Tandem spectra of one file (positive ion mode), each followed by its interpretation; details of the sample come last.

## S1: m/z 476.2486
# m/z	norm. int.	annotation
81.0700	129	C6H9+
102.0912	93
123.1168	602	C9H15+
159.0656	335	C7H11O4+
187.0598	113	C8H11O5+
216.1230	1000	C10H18NO4+
244.1184	570	C11H18NO5+
262.1282	732	C11H20NO6+
380.4423	92
476.2482	606	C22H38NO10+ precursor
Result: Ion formula probably C22H38NO10+. The call may need more than this one scan. Retention time: 115 s.

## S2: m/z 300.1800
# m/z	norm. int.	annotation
69.0703	107	C5H9+
86.0601	745
86.0966	105
89.0597	194	C4H9O2+
100.0757	294
112.0759	118
123.1170	182	C9H15+ (loss of C6H11NO5)
168.1384	1000	C10H18NO+ (loss of C5H8O4)
202.1074	438	C9H16NO4+ (loss of C6H10O)
300.1812	480	C15H26NO5+ precursor
Result: Composition C15H26NO5+; not identified further. A better scan would help confirm this. Retention time: 115 s.

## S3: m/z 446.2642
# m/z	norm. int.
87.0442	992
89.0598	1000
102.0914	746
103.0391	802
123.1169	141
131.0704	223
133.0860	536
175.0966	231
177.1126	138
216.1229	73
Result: Formula candidates: C24H36N3O5+, score 0.80; C20H42NNaO6P+, score 0.09. If right, neutral C24H35N3O5, [M+H]+. If C24H36N3O5+: assigned ions: 216.1229 C10H18NO4+, 175.0966 C8H15O4+, 131.0704 C6H11O3+, 123.1169 C9H15+, 103.0391 C4H7O3+, 102.0914 C5H12NO+, 87.0442 C4H7O2+. Retention time: 115 s.

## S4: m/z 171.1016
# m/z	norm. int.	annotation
67.0546	393	C5H7+ (loss of C4H8O3)
79.0544	392	C6H7+ (loss of C3H8O3)
89.0710	488
93.0699	875	C7H9+ (loss of C2H6O3)
97.0648	1000	C6H9O+ (loss of C3H6O2)
109.1012	460	C8H13+ (loss of CH2O3)
111.0805	506	C7H11O+ (loss of C2H4O2)
121.0649	384	C8H9O+ (loss of CH6O2)
139.0755	750	C8H11O2+ (loss of CH4O)
148.9771	791
Result: C9H15O3+; most likely C9H14O3 as [M+H]+. No structure assigned. Retention time: 118 s.

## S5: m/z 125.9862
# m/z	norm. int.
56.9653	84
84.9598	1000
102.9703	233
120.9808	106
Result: Probably not a sample metabolite as such: calcium adduct ion, CaC3H4NO2+. Retention time: 119 s.

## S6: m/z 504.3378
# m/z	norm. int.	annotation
87.0446	127	C4H7O2+
89.0597	1000	C4H9O2+
102.0914	46
103.0390	49	C4H7O3+
133.0860	753	C6H13O3+
160.9976	32
177.1133	205
299.2985	38
329.1835	34
459.2808	174	C20H43O11+ (loss of C2H7N)
Result: [M+NH4]+ of C22H46O11; best candidate, uncertain: CCOCCOCCOCCOCCOCCOCCOCCOCCOCCOCCO. Class: Organooxygen compounds. Retention time: 119 s.
Possible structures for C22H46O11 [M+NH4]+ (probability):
- CCOCCOCCOCCOCCOCCOCCOCCOCCOCCOCCO 0.63
- OCCOCCOCCOCCOCCCCOCCOCCOCCOCCOCCO 0.03
- not listed 0.34

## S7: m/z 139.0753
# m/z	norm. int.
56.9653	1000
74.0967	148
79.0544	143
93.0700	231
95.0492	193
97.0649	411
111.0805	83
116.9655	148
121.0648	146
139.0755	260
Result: Composition C8H11O2+; not identified further. Retention time: 119 s.

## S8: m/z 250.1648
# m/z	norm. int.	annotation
95.0856	1000	C7H11+ (loss of C4H13NO5)
102.0915	176
103.0390	183	C4H7O3+ (loss of C7H17NO2)
116.1074	133
119.0706	93	C5H11O3+ (loss of C6H13NO2)
123.1172	115	C9H15+ (loss of C2H9NO5)
141.0910	166	C8H13O2+ (loss of C3H11NO3)
159.1018	449	C8H15O3+ (loss of C3H9NO2)
213.1128	108
215.1280	598	C11H19O4+ (loss of H2O + NH3)
Result: Tentatively the lipid MG 8:1;O (C11H20O5, [M+NH4]+). Retention time: 119 s.

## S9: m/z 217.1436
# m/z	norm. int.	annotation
55.0547	641	C4H7+ (loss of C7H14O4)
57.0340	316	C3H5O+ (loss of C8H16O3)
67.0546	199	C5H7+ (loss of C6H14O4)
79.0544	357	C6H7+ (loss of C5H14O4)
81.0700	214	C6H9+ (loss of C5H12O4)
83.0857	368	C6H11+ (loss of C5H10O4)
97.1012	1000	C7H13+ (loss of C4H8O4)
107.0855	379	C8H11+ (loss of C3H10O4)
125.0961	605	C8H13O+ (loss of C3H8O3)
217.1438	974	C11H21O4+ precursor
Result: Tentatively the lipid MG 8:0;O (C11H22O5, [M+H-H2O]+). Retention time: 120 s.

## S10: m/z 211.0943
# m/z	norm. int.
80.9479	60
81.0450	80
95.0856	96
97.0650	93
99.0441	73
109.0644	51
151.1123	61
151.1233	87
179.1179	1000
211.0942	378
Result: Composition C9H16NaO4+; not identified further. A better scan would help confirm this. Retention time: 120 s.

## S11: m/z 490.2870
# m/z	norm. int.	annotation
87.0441	1000	C4H7O2+
89.0599	654	C4H9O2+
103.0388	408	C4H7O3+
131.0701	250	C6H11O3+
133.0860	410	C6H13O3+
175.0969	86	C8H15O4+
177.1124	71	C8H17O4+
229.1437	91	C12H21O4+
283.1750	70	C12H27O7+
490.2914	83	C20H44NO12+ precursor
Result: C20H44NO12+; most likely C20H40O12 as [M+NH4]+. No structure assigned. Retention time: 120 s.

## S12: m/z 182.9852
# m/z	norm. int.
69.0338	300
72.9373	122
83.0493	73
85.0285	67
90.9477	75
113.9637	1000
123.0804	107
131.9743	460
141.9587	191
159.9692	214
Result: Likely inorganic or metal-containing ion. Retention time: 120 s.

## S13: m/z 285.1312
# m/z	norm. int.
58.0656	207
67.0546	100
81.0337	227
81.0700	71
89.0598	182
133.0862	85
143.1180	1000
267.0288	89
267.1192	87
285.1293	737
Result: Ion formula probably C12H22NaO6+. This ion alone may not settle the call. Retention time: 121 s.

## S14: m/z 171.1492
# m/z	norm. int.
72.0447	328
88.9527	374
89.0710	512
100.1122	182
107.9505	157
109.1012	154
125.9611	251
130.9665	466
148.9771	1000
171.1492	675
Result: C9H19N2O+; most likely C9H18N2O as [M+H]+. No structure assigned. Some main peaks are unassigned, so the spectrum may be mixed. Retention time: 121 s.

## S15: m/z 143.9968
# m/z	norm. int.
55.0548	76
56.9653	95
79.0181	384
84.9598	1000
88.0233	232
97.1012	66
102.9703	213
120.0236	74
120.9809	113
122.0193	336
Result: Likely inorganic or metal-containing ion. A better scan would help confirm this. Retention time: 122 s.

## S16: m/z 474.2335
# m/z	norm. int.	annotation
81.0701	124	C6H9+
84.0810	101	C5H10N+
99.0442	93	C5H7O2+
102.0916	73	C5H12NO+
115.0391	74	C5H7O3+
123.1168	317	C9H15+
203.0551	239	C8H11O6+
216.1232	278	C10H18NO4+
260.1126	1000	C11H18NO6+
474.2339	392	C22H36NO10+ precursor
Result: Ion formula probably C22H36NO10+. Retention time: 122 s.

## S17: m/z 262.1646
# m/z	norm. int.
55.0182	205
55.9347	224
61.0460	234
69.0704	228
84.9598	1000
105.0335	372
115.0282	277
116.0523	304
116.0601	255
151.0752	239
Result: Composition C12H24NO5+; not identified further. A better scan would help confirm this. Retention time: 124 s.

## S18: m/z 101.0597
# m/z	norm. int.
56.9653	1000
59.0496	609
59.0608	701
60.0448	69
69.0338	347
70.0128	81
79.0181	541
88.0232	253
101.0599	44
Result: Composition C5H9O2+; not identified further. A better scan would help confirm this. Some main peaks are unassigned, so the spectrum may be mixed. Retention time: 124 s.

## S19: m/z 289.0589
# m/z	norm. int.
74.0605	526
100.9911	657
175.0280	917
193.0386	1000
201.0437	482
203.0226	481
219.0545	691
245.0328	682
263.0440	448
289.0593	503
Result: Probably not a sample metabolite as such: calcium adduct ion, CaC10H17O7+. Retention time: 125 s.

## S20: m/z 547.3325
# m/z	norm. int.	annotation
86.1236	53
87.0441	114	C4H7O2+
89.0598	1000	C4H9O2+
99.0446	93	C5H7O2+
133.0860	634	C6H13O3+
177.1122	84	C8H17O4+
497.4323	64
544.6977	61
Result: [M+H]+ of C24H50O13, probably dodecaethylene glycol, OCCOCCOCCOCCOCCOCCOCCOCCOCCOCCOCCOCCO. Class: Organooxygen compounds. Retention time: 127 s.
Possible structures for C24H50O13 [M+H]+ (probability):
- dodecaethylene glycol, OCCOCCOCCOCCOCCOCCOCCOCCOCCOCCOCCOCCO 0.83
- not listed 0.17

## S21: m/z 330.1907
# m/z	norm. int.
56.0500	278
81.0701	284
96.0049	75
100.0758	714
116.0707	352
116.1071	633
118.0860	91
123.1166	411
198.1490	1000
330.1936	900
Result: Losses from the precursor: C5H8O4 to 198.1490. Formula candidates: C16H28NO6+, score 0.90. If C16H28NO6+: fragments: 198.1490 C11H20NO2+, 123.1166 C9H15+, 118.0860 C5H12NO2+, 116.1071 C6H14NO+, 116.0707 C5H10NO2+, 100.0758 C5H10NO+, 81.0701 C6H9+, 56.0500 C3H6N+. Retention time: 127 s.

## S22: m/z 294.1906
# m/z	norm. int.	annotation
59.0499	324	C3H7O+
81.0701	414	C6H9+
84.9597	347
87.0443	919	C4H7O2+
95.0858	378	C7H11+ (loss of C6H17NO6)
101.0600	561	C5H9O2+ (loss of C8H19NO4)
102.0918	1000
135.0811	397	C9H11O+ (loss of C4H17NO5)
193.1398	414
248.1673	371
Result: Ion formula probably C13H28NO6+. A better scan would help confirm this. Retention time: 128 s.

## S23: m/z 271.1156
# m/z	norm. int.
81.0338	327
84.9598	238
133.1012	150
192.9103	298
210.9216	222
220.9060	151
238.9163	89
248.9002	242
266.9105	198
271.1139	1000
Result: By mass alone: 133.1012 C10H13+, 81.0338 C5H5O+. Retention time: 129 s.

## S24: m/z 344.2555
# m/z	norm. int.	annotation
72.0810	495	C4H10N+
84.0805	35
86.0965	1000	C5H12N+
89.0597	130
123.1167	33
130.1227	47	C7H16NO+
133.0861	125
185.1649	876	C10H21N2O+ (loss of C7H13NO3)
213.1598	274	C11H21N2O2+ (loss of C6H13NO2)
231.1710	73	C11H23N2O3+ (loss of C6H11NO)
Result: [M+H]+ of C17H33N3O4; a weak lead is Val-Leu-Ile, CCC(C)C(NC(=O)C(CC(C)C)NC(=O)C(N)C(C)C)C(=O)O or something close to it. Class: Polypeptides. Retention time: 129 s.
Possible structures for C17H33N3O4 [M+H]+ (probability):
- Val-Ile-Ile, CCC(C)C(NC(=O)C(NC(=O)C(N)C(C)C)C(C)CC)C(=O)O 0.06
- Val-Ile-Leu, CCC(C)C(NC(=O)C(N)C(C)C)C(=O)NC(CC(C)C)C(=O)O 0.04
- Val-Leu-Ile, CCC(C)C(NC(=O)C(CC(C)C)NC(=O)C(N)C(C)C)C(=O)O 0.03
- not listed 0.87

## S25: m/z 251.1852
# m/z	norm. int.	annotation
57.0340	74	C3H5O+ (loss of C9H22O4)
59.0496	1000	C3H7O+ (loss of C9H20O4)
117.0908	140	C6H13O2+ (loss of C6H14O3)
251.1842	39	C12H27O5+ precursor
Result: [M+H]+ of C12H26O5; best candidate, uncertain: Tetrapropylene glycol, CC(O)COC(C)COC(C)COC(C)CO. Class: Organooxygen compounds. Retention time: 130 s.
Possible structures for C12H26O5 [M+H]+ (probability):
- Tetrapropylene glycol, CC(O)COC(C)COC(C)COC(C)CO 0.52
- CC(O)COCC(C)OC(C)COCC(C)O 0.07
- 1-[2-[2-(2-hydroxypropoxy)propoxy]propoxy]propan-2-ol, CC(O)COCC(C)OCC(C)OCC(C)O 0.06
- 3-[3-[3-(3-hydroxypropoxy)propoxy]propoxy]propan-1-ol, OCCCOCCCOCCCOCCCO 0.04
- not listed 0.31

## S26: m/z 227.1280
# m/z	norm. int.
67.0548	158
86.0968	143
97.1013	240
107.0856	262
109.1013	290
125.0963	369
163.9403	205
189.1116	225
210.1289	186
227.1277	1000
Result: By mass alone: 125.0963 C8H13O+, 109.1013 C8H13+, 107.0856 C8H11+, 97.1013 C7H13+, 86.0968 C5H12N+, 67.0548 C5H7+. Retention time: 131 s.

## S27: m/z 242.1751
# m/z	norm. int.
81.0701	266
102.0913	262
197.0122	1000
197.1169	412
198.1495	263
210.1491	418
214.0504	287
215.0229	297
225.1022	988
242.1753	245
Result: Composition C13H24NO3+; not identified further. A better scan would help confirm this. Retention time: 131 s.

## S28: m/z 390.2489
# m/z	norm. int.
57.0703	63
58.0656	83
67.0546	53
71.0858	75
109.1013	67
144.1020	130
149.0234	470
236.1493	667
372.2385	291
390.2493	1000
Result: Losses from the precursor: H2O to 372.2385. By mass alone: 144.1020 C7H14NO2+, 109.1013 C8H13+, 71.0858 C5H11+, 67.0546 C5H7+, 58.0656 C3H8N+, 57.0703 C4H9+. Retention time: 131 s.

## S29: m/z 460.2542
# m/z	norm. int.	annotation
62.0604	47	C2H8NO+
81.0700	57	C6H9+
84.0809	43	C5H10N+
89.0597	61	C4H9O2+
102.0914	1000	C5H12NO+
123.1168	151	C9H15+
128.1071	42	C7H14NO+
133.0861	37
159.0653	40	C7H11O4+
460.2545	230	C22H38NO9+ precursor
Result: Ion formula probably C22H38NO9+. A better scan would help confirm this. Retention time: 132 s.

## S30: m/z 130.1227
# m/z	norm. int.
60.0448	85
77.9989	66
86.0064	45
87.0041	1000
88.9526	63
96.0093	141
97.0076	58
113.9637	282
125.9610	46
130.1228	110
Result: Ion formula probably C7H16NO+. Some main peaks are unassigned, so the spectrum may be mixed. Retention time: 132 s.

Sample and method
Source given for the study: environmental samples
Instrument: Q Exactive
Preparation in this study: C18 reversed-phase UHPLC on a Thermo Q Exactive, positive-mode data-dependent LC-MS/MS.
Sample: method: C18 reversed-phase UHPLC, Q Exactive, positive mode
Project: EMP 500 Metabolomics
